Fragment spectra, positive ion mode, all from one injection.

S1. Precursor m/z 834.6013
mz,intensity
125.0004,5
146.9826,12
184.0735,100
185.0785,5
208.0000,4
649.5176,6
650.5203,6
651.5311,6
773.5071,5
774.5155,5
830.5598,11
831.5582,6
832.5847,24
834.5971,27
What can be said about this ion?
Likely the lipid PC 40:6 (C48H84NO8P, [M+H]+). RT 12.8 min.
Annotated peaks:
m/z 125.0004 C2H6O4P+
m/z 184.0735 C5H15NO4P+
m/z 834.5971 C48H85NO8P+ (precursor)

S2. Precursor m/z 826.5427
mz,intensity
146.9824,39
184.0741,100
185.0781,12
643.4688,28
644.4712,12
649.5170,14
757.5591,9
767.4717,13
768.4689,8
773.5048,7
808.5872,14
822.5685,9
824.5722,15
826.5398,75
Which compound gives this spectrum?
Best ion formula, uncertain: C48H77NO8P+. This scan alone may not settle the call. RT 13.1 min.
Annotated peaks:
m/z 184.0741 C5H15NO4P+
m/z 767.4717 C45H68O8P+ (loss of C3H9N)
m/z 826.5398 C48H77NO8P+ (precursor)

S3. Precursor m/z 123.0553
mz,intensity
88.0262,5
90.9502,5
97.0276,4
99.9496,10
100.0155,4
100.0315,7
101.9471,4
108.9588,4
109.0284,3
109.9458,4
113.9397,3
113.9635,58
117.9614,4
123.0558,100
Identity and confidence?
Best ion formula, uncertain: C6H7N2O+. RT 13.5 min.

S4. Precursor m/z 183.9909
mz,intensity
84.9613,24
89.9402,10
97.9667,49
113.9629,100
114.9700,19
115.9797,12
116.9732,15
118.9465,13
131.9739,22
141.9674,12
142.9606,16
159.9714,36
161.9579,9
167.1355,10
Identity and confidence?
Reads as inorganic or metal-containing ion. RT 15.0 min.

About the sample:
Source: Mus musculus
Instrument: Bruker impact HD (Q-TOF)
Preparation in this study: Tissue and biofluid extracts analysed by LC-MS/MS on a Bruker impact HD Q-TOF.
Treatment: poly(I:C) (maternal immune stimulation)
Material: fetal liver
Time: embryonic day 17.5
Title: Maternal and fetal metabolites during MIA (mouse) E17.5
